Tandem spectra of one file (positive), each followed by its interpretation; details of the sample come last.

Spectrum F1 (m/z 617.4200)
very strong (above 60% of base peak): 299.2003 [C20H27O2+]	173.1325 [C13H17+]. strong (25-60%): 317.2107 [C20H29O3+]	301.2155 [C20H29O2+]	300.2038	255.2105 [C19H27+]	253.1949 [C19H25+]	171.1169 [C13H15+]	145.1011 [C11H13+]	131.0855 [C10H11+]	109.1015 [C8H13+]. medium (5-25%): 271.2054 [C19H27O+]	147.1168 [C11H15+]	133.1012.
-> Ion formula probably C40H57O5+. This ion alone may not settle the call. Confidence 0.71. Eluted at 343 s.

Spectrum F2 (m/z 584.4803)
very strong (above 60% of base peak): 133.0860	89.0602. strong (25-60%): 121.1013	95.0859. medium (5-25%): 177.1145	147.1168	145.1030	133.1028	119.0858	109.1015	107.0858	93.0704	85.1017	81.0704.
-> Fragments with one fitting formula: 147.1168 C11H15+, 119.0858 C9H11+, 109.1015 C8H13+, 107.0858 C8H11+, 95.0859 C7H11+, 93.0704 C7H9+, 89.0602 C4H9O2+, 85.1017 C6H13+, 81.0704 C6H9+. Eluted at 343 s.

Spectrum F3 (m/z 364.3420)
very strong (above 60% of base peak): 151.0964 [C6H15O4+]	89.0602. strong (25-60%): 133.0859. medium (5-25%): 348.1915	347.3158 [C20H43O4+ (loss of NH3)]	152.0999	107.0705 [C4H11O3+]	85.1017 [C6H13+]. weak (below 5%): 348.3189	347.1790	97.1015	95.0860	90.0634	83.0861.
-> [M+NH4]+ of C20H42O4; a weak lead is 2-[2-(2-tetradecoxyethoxy)ethoxy]ethanol, CCCCCCCCCCCCCCOCCOCCOCCO or something close to it. Likely class: Organooxygen compounds. Confidence 0.60. Eluted at 344 s.
Candidates for C20H42O4 [M+NH4]+, with the chance of each: 2-[2-(2-tetradecoxyethoxy)ethoxy]ethanol, CCCCCCCCCCCCCCOCCOCCOCCO, p=0.60; other, p=0.40

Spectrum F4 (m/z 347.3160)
very strong (above 60% of base peak): 89.0602. strong (25-60%): 151.0964 [C6H15O4+]. medium (5-25%): 331.1532	285.1848	149.0234	133.0859	121.1016	109.1014 [C8H13+]	107.0859 [C8H11+]	107.0707 [C4H11O3+]	95.0859 [C7H11+]	85.1017 [C6H13+]	83.0861 [C6H11+]	81.0704 [C6H9+].
-> [M+H]+ of C20H42O4; a weak lead is 2-[2-(2-tetradecoxyethoxy)ethoxy]ethanol, CCCCCCCCCCCCCCOCCOCCOCCO or something close to it. Likely class: Organooxygen compounds. Confidence 0.69. Eluted at 344 s.
Candidates for C20H42O4 [M+H]+, with the chance of each: 2-[2-(2-tetradecoxyethoxy)ethoxy]ethanol, CCCCCCCCCCCCCCOCCOCCOCCO, p=0.69; other, p=0.31

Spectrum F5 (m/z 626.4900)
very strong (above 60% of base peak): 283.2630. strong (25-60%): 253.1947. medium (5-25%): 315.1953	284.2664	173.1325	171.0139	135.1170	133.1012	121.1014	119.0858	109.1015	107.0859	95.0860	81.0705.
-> Fragments with one fitting formula: 173.1325 C13H17+, 135.1170 C10H15+, 119.0858 C9H11+, 109.1015 C8H13+, 107.0859 C8H11+, 95.0860 C7H11+, 81.0705 C6H9+. Eluted at 347 s.

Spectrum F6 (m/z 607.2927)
very strong (above 60% of base peak): 607.2930 [precursor]. medium (5-25%): 591.2604 [C35H35N4O5+ (loss of CH4)]	550.2576 [C35H36NO5+ (loss of CH3N3)]	547.2329 [C33H31N4O4+ (loss of C3H8O)]	536.2747	535.2700 [C33H35N4O3+ (loss of C3H4O2)]	534.2582	533.2542 [C33H33N4O3+ (loss of C3H6O2)]	531.2390 [C33H31N4O3+ (loss of C3H8O2)]	461.2325	460.2242. weak (below 5%): 549.2496 [C33H33N4O4+ (loss of C3H6O)]	548.2381 [C33H32N4O4+•]	447.2151.
-> Ion formula probably C36H39N4O5+. The call may need more than this one scan. Confidence 0.54. Eluted at 348 s.

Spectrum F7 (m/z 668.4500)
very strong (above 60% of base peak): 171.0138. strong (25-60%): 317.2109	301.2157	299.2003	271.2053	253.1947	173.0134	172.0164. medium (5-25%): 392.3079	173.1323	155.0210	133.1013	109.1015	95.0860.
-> Fragments with one fitting formula: 173.1323 C13H17+, 109.1015 C8H13+, 95.0860 C7H11+. Eluted at 348 s.

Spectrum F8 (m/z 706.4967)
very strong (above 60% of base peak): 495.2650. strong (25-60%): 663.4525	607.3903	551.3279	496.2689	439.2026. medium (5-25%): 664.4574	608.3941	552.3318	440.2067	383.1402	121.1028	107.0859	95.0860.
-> Fragments with one fitting formula: 107.0859 C8H11+, 95.0860 C7H11+. Eluted at 348 s.

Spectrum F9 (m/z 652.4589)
very strong (above 60% of base peak): 271.2055 [C19H27O+]	185.0296. strong (25-60%): 317.2111 [C20H29O3+]	301.2156 [C20H29O2+]	299.2005 [C20H27O2+]	255.2106 [C19H27+]	253.1946 [C19H25+]	173.1325 [C13H17+]	171.0139	169.0371 [C7H7NO4+•]	149.0961 [C10H13O+]	133.1012	109.1015 [C8H13+]. medium (5-25%): 147.1168 [C11H15+].
-> Ion formula probably C40H62NO6+. This scan alone may not settle the call. Confidence 0.76. Eluted at 350 s.

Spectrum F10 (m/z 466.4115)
very strong (above 60% of base peak): 89.0602. strong (25-60%): 239.1483 [C10H23O6+]	133.0859. medium (5-25%): 449.3867 [C25H53O6+ (loss of NH3)]	431.3924	177.1145	173.1326 [C13H17+]	135.1169 [C10H15+]	121.1013	109.1014 [C8H13+]	95.0859 [C7H11+]	85.1017 [C6H13+]	83.0860 [C6H11+]	81.0704 [C6H9+].
-> [M+NH4]+ of C25H52O6; a weak lead is CCCCCCCCCCCCCCCOCCOCCOCCOCCOCCO or something close to it. Likely class: Organooxygen compounds. Confidence 0.52. Eluted at 350 s.
Candidates for C25H52O6 [M+NH4]+, with the chance of each: CCCCCCCCCCCCCCCOCCOCCOCCOCCOCCO, p=0.34; other, p=0.66

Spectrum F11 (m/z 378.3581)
very strong (above 60% of base peak): 151.0964 [C6H15O4+]	89.0602. strong (25-60%): 133.0860. medium (5-25%): 362.2055	361.3334 [C21H45O4+ (loss of NH3)]	335.2792	195.1228	109.1015 [C8H13+]	107.0707 [C4H11O3+]	97.1017 [C7H13+]	95.0859 [C7H11+]	85.1017 [C6H13+]	83.0861 [C6H11+]	81.0712.
-> [M+NH4]+ of C21H44O4; a weak lead is 2-[2-(2-pentadecoxyethoxy)ethoxy]ethanol, CCCCCCCCCCCCCCCOCCOCCOCCO or something close to it. Likely class: Organooxygen compounds. Confidence 0.62. Eluted at 351 s.
Candidates for C21H44O4 [M+NH4]+, with the chance of each: 2-[2-(2-pentadecoxyethoxy)ethoxy]ethanol, CCCCCCCCCCCCCCCOCCOCCOCCO, p=0.62; other, p=0.38

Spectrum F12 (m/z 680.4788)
very strong (above 60% of base peak): 495.2651 [C30H40O4P+]	439.2021 [C26H32O4P+]. strong (25-60%): 663.4511 [C42H64O4P+ (loss of NH3)]	608.3945 [C38H57O4P+•]	607.3910 [C38H56O4P+ (loss of C4H11N)]	551.3267 [C34H48O4P+]	496.2685	383.1397 [C22H24O4P+]. medium (5-25%): 253.1945	173.1325 [C13H17+]	147.1169 [C11H15+]	107.0859 [C8H11+]	95.0860 [C7H11+]	81.0704 [C6H9+].
-> Likely Tris(2,4-di-tert-butylphenyl)phosphate, CC(C)(C)c1ccc(OP(=O)(Oc2ccc(C(C)(C)C)cc2C(C)(C)C)Oc2ccc(C(C)(C)C)cc2C(C)(C)C)c(C(C)(C)C)c1 (C42H63O4P, [M+NH4]+). This scan alone may not settle the call. Confidence 0.78. Eluted at 352 s.
Candidates for C42H63O4P [M+NH4]+, with the chance of each: Tris(2,4-di-tert-butylphenyl)phosphate, CC(C)(C)c1ccc(OP(=O)(Oc2ccc(C(C)(C)C)cc2C(C)(C)C)Oc2ccc(C(C)(C)C)cc2C(C)(C)C)c(C(C)(C)C)c1, p=0.78; other, p=0.22

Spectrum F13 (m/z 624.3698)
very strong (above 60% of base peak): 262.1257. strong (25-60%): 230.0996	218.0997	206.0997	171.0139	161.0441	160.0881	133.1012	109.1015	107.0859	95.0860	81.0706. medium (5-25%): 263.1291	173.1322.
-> Fragments with one fitting formula: 173.1322 C13H17+, 109.1015 C8H13+, 107.0859 C8H11+, 95.0860 C7H11+, 81.0706 C6H9+. Eluted at 353 s.

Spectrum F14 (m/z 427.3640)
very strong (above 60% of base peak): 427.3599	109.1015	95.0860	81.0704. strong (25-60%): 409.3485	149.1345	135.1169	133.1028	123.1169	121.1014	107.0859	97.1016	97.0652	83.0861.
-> Fragments with one fitting formula: 135.1169 C10H15+, 123.1169 C9H15+, 109.1015 C8H13+, 107.0859 C8H11+, 97.1016 C7H13+, 95.0860 C7H11+, 83.0861 C6H11+, 81.0704 C6H9+. Eluted at 354 s.

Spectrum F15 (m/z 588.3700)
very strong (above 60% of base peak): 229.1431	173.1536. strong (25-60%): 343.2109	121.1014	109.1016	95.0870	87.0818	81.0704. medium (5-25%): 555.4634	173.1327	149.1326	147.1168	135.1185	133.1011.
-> Fragments with one fitting formula: 173.1327 C13H17+, 149.1326 C11H17+, 147.1168 C11H15+, 109.1016 C8H13+, 81.0704 C6H9+. Eluted at 354 s.

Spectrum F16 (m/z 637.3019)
very strong (above 60% of base peak): 619.2901 [C37H39N4O5+ (loss of H2O)]	559.2704 [C35H35N4O3+ (loss of C2H6O3)]. strong (25-60%): 637.3032 [precursor]	620.2950 [C37H40N4O5+•]	560.2724	173.1348. medium (5-25%): 587.2635 [C36H35N4O4+ (loss of CH6O2)]	301.2151	255.2104 [C19H27+]	133.1011	121.1028	109.1016 [C8H13+]	95.0858 [C7H11+]	81.0705 [C6H9+].
-> Ion formula probably C37H41N4O6+. This scan alone may not settle the call. Confidence 0.70. Eluted at 354 s.

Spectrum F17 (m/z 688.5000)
very strong (above 60% of base peak): 227.1274 [C12H19O4+]	125.0962 [C8H13O+]. strong (25-60%): 483.3692 [C28H51O6+]	415.2336 [C21H35O8+]	397.2226	189.1146 [C12H15NO+•]	135.1185	121.1012	109.1014 [C8H13+]	107.0859 [C8H11+]	97.1017 [C7H13+]	95.0860 [C7H11+]	93.0703 [C7H9+]	81.0704 [C6H9+].
-> Composition C37H70NO10+; not identified further. Likely class: Glycerolipids. This scan alone may not settle the call. Confidence 0.95. Eluted at 355 s.

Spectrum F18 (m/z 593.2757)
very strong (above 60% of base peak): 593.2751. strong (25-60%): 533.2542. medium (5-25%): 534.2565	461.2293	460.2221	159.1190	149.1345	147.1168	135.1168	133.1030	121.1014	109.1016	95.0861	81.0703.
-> Neutral losses: C2H4O2 to 533.2542. Fragments with one fitting formula: 147.1168 C11H15+, 135.1168 C10H15+, 109.1016 C8H13+, 95.0861 C7H11+, 81.0703 C6H9+. Eluted at 356 s.

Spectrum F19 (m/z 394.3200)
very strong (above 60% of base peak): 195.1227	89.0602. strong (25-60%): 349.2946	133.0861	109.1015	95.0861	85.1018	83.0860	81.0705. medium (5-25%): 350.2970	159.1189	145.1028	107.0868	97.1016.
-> Fragments with one fitting formula: 109.1015 C8H13+, 107.0868 C8H11+, 97.1016 C7H13+, 95.0861 C7H11+, 89.0602 C4H9O2+, 85.1018 C6H13+, 83.0860 C6H11+, 81.0705 C6H9+. Eluted at 356 s.

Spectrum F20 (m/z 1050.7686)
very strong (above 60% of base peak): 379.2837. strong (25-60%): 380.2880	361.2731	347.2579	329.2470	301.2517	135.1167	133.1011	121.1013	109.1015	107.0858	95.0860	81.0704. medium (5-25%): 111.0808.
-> Fragments with one fitting formula: 135.1167 C10H15+, 109.1015 C8H13+, 107.0858 C8H11+, 95.0860 C7H11+, 81.0704 C6H9+. Eluted at 357 s.

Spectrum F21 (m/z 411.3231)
very strong (above 60% of base peak): 411.3237 [precursor]. medium (5-25%): 269.1896 [C19H25O+]	191.1066 [C12H15O2+]	173.0959 [C12H13O+]	135.1167 [C10H15+]	125.1327 [C9H17+]	123.1168 [C9H15+]	121.1013	109.1015 [C8H13+]	107.0858 [C8H11+]	95.0859 [C7H11+]	93.0705 [C7H9+]	83.0861 [C6H11+]	81.0704 [C6H9+].
-> Ion formula probably C28H43O2+. This scan alone may not settle the call. Confidence 0.69. Eluted at 358 s.
Candidates for C28H42O2 [M+H]+, with the chance of each: C=C(C=CC(C)C1CCC2C3C(=O)C=C4CC(O)CCC4(C)C3CCC12C)C(C)C (in silico), p=0.08; cyathisterone, CC(C)C(C)C=CC(C)C1CCC2C3=CC(=O)C4CC(=O)CCC4(C)C3CCC21C, p=0.04; other, p=0.88

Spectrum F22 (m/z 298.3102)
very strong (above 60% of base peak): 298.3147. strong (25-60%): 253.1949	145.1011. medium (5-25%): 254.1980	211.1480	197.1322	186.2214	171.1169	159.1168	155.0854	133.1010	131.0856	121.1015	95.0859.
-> Fragments with one fitting formula: 95.0859 C7H11+. Eluted at 358 s.

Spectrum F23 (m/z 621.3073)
very strong (above 60% of base peak): 621.3068 [precursor]. strong (25-60%): 561.2860 [C35H37N4O3+ (loss of C2H4O2)]. medium (5-25%): 562.2895	461.2327	257.2262 [C19H29+]	173.1325 [C13H17+]	149.1325 [C11H17+]	147.1168 [C11H15+]	133.1012	121.1013	109.1015 [C8H13+]	107.0858 [C8H11+]	95.0860 [C7H11+]	81.0704 [C6H9+].
-> Likely formula C37H40N4O5 ([M+H]+, ion C37H41N4O5+). This scan alone may not settle the call. Confidence 0.72. Eluted at 359 s.

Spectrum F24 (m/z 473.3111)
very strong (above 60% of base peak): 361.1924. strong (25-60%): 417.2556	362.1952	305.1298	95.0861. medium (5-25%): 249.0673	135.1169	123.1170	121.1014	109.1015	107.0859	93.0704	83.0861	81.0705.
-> Fragments with one fitting formula: 135.1169 C10H15+, 123.1170 C9H15+, 109.1015 C8H13+, 107.0859 C8H11+, 95.0861 C7H11+, 93.0704 C7H9+, 83.0861 C6H11+, 81.0705 C6H9+. Eluted at 360 s.

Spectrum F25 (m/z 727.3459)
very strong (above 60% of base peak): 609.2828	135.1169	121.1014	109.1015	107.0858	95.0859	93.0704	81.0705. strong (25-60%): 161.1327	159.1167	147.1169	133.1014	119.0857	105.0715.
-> Fragments with one fitting formula: 161.1327 C12H17+, 159.1167 C12H15+, 147.1169 C11H15+, 135.1169 C10H15+, 119.0857 C9H11+, 109.1015 C8H13+, 107.0858 C8H11+, 95.0859 C7H11+, 93.0704 C7H9+, 81.0705 C6H9+. Eluted at 360 s.

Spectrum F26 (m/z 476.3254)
very strong (above 60% of base peak): 347.1766 [C22H23N2O2+]. strong (25-60%): 403.2394 [C26H31N2O2+ (loss of C4H11N)]	291.1139 [C18H15N2O2+]	109.1015 [C8H13+]	95.0859 [C7H11+]. medium (5-25%): 459.3091	348.1812	311.2943	235.0519	135.1169 [C10H15+]	121.1014	98.9847	83.0861 [C6H11+]	81.0704 [C6H9+].
-> [M+NH4]+ of C30H38N2O2; a weak lead is Elacestrant, CCNCCc1ccc(CN(CC)c2cc(OC)ccc2C2CCc3cc(O)ccc3C2)cc1 or something close to it. Confidence 0.68. Eluted at 361 s.
Candidates for C30H38N2O2 [M+NH4]+, with the chance of each: Elacestrant, CCNCCc1ccc(CN(CC)c2cc(OC)ccc2C2CCc3cc(O)ccc3C2)cc1, p=0.36; other, p=0.64

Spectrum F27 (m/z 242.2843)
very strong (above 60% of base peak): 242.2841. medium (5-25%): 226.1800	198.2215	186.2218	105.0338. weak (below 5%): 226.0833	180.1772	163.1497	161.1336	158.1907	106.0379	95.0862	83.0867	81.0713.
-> Ion formula probably C16H36N+. The call may need more than this one scan. Eluted at 361 s.

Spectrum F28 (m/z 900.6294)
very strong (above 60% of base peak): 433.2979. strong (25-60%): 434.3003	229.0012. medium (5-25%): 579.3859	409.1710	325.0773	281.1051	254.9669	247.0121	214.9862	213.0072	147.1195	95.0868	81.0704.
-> Fragments with one fitting formula: 95.0868 C7H11+, 81.0704 C6H9+. Eluted at 362 s.

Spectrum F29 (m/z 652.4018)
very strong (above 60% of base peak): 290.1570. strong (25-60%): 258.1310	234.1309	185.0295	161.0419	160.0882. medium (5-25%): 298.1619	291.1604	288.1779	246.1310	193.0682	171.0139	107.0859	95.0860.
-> Fragments with one fitting formula: 107.0859 C8H11+, 95.0860 C7H11+. Eluted at 362 s.

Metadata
Study organism: Homo sapiens
Mass spectrometer: Q Exactive
Preparation in this study: Soil swab extracts analysed by LC-MS/MS on a Q Exactive; injection blanks and an extraction blank included.
Time: 0 days since placement
Health: pre rupture
Material: soil beneath corpse left hip
Setting: pine forest
Treatment: corpse decomposition
Data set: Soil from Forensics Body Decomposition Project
